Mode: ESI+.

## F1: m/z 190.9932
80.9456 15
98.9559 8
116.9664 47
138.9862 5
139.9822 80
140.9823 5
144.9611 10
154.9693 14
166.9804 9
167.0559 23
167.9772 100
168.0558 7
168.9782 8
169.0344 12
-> Reads as inorganic or metal-containing ion. It comes off at 4.5 min.

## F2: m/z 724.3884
83.0498 6 C5H7O+
88.0762 3 C4H10NO+
98.0969 3 C6H12N+
101.0602 7 C5H9O2+
174.1128 8 C8H16NO3+
389.1935 12 C20H30NaO6+
407.2053 8 C20H32NaO7+
535.2520 4 C26H40NaO10+
562.2979 12 C28H45NNaO9+
563.3017 4
580.3094 47 C28H47NNaO10+
581.3095 12
722.3676 6
724.3877 100 C35H59NNaO13+ precursor
-> Tentatively Turimycin, COC1C(O)CC(=O)OC(C)CC=CC=CC(O)C(C)CC(CC=O)C1OC1OC(C)C(OC2CC(C)(O)C(O)C(C)O2)C(N(C)C)C1O (C35H59NO13, [M+Na]+). Class: Organooxygen compounds. It comes off at 4.5 min.
Possible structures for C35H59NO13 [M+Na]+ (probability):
63% Turimycin, COC1C(O)CC(=O)OC(C)CC=CC=CC(O)C(C)CC(CC=O)C1OC1OC(C)C(OC2CC(C)(O)C(O)C(C)O2)C(N(C)C)C1O
3% COC1C(O)CC(=O)OC(C)CC=CC=CC(O)C(C)CC(C(C)=O)C1OC1OC(C)C(OC2CC(C)(O)C(O)C(C)O2)C(N(C)C)C1O
34% not listed

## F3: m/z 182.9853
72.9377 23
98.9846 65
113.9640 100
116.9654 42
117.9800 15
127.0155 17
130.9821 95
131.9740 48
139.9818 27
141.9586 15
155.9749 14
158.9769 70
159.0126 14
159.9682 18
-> Reads as inorganic or metal-containing ion. It comes off at 4.5 min.

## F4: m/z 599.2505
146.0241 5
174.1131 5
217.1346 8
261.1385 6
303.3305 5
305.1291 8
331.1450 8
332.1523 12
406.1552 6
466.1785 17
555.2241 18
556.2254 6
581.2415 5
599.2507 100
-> Neutral losses: H2O to 581.2415. Fragments with one fitting formula: 174.1131 C8H16NO3+. It comes off at 4.5 min.

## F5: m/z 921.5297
77.8941 4
98.0968 8 C6H12N+
142.1227 12 C8H16NO+
266.8958 4
445.2177 12
463.2205 4
480.6791 4
522.1331 4 C19H26N2O15+•
546.2997 5
620.3307 7
636.3326 7
777.4528 20
778.4521 7
921.5283 100 C46H78N2NaO15+ precursor
-> [M+Na]+ of C46H78N2O15; a weak lead is Spiramycin III, CCC(=O)OC1CC(=O)OC(C)CC=CC=CC(OC2CCC(N(C)C)C(C)O2)C(C)CC(CC=O)C(OC2OC(C)C(OC3CC(C)(O)C(O)C(C)O3)C(N(C)C)C2O)C1OC or something close to it. Class: Organooxygen compounds. It comes off at 4.6 min.
Possible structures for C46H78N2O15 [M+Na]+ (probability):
25% Spiramycin III, CCC(=O)OC1CC(=O)OC(C)CC=CC=CC(OC2CCC(N(C)C)C(C)O2)C(C)CC(CC=O)C(OC2OC(C)C(OC3CC(C)(O)C(O)C(C)O3)C(N(C)C)C2O)C1OC
3% CCC(=O)OC1CC(=O)OC(C)CC=CC=CC(OC2CCC(N(C)C)C(C)O2)C(C)CC(OC=O)C(OC2OC(C)C(OC3CC(C)(O)C(O)C(C)O3)C(N(C)C)C2O)C1CC
72% not listed

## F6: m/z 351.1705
136.1123 72 C9H14N+
144.0810 100 C10H10N+
156.0810 16 C11H10N+
168.0811 44 C12H10N+
184.0762 14 C12H10NO+
196.0757 15 C13H10NO+
210.0951 13
210.1320 13
228.1022 40 C14H14NO2+
270.1123 19 C16H16NO3+ (loss of C5H7N)
293.1648 19 C19H21N2O+ (loss of C2H2O2)
321.1598 24 C20H21N2O2+ (loss of CH2O)
335.1742 13
351.1707 17 C21H23N2O3+ precursor
-> Tentative composition C21H23N2O3+. It comes off at 4.5 min.
Possible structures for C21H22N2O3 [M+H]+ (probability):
21% COC(=O)C12CC3C=C(C(C)=O)C1N(CCc1c2[nH]c2ccccc12)C3
79% not listed

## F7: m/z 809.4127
144.0809 63 C10H10N+
222.1123 11 C12H16NO3+
225.1385 56 C15H17N2+
347.1746 7
353.1861 100 C21H25N2O3+
354.1885 22
522.2764 24 C33H36N3O3+
540.2865 21 C33H38N3O4+
731.3788 7
749.3889 24
750.3940 13
791.3979 16
792.3990 7
809.4103 33 C46H57N4O9+ precursor
-> [M+H]+ of C46H56N4O9; a weak lead is C=CC1(O)CC2CN(CCc3c([nH]c4ccccc34)C(C(=O)OC)(c3cc4c(cc3OC)N(C)C3C(O)(C(=O)OC)C(OC(C)=O)C5(CC)C=CCN6CCC43C65)C2)C1 or something close to it. It comes off at 4.5 min.
Possible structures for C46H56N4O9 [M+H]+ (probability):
19% Leurosine, CCC12CN3CCc4c([nH]c5ccccc45)C(C(=O)OC)(c4cc5c(cc4OC)N(C)C4C(O)(C(=O)OC)C(OC(C)=O)C6(CC)C=CCN7CCC54C76)CC(C3)C1O2
5% C=CC1(O)CC2CN(CCc3c([nH]c4ccccc34)C(C(=O)OC)(c3cc4c(cc3OC)N(C)C3C(O)(C(=O)OC)C(OC(C)=O)C5(CC)C=CCN6CCC43C65)C2)C1
4% CCC1(O)CC2CC(C(=O)OC)(c3cc4c(cc3OC)N(C)C3C(O)(C(=O)OC)C(OC(C)=O)C5(CC)C=CCN6CCC43C65)n3c4c(c5ccccc53)CCN(C1)C42
3% Catharanthamine, CCC12CC3CN(CCc4c([nH]c5ccccc45)C(C(=O)OC)(c4cc5c(cc4OC)N(C)C4C(O)(C(=O)OC)C(OC(C)=O)C6(CC)C=CCN7CCC54C76)C3O1)C2
69% not listed

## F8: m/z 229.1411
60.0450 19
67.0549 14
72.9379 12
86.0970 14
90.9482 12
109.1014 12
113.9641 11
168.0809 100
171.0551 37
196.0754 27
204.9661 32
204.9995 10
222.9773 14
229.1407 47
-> Fragments with one fitting formula: 86.0970 C5H12N+. It comes off at 4.5 min.

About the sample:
Instrument: Q Exactive HF
Preparation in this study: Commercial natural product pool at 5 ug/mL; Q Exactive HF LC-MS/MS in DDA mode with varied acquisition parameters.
Material: commercial natural products pool
Method: DDA, isolation window setting 4
Dose: 5 ug/mL
Title: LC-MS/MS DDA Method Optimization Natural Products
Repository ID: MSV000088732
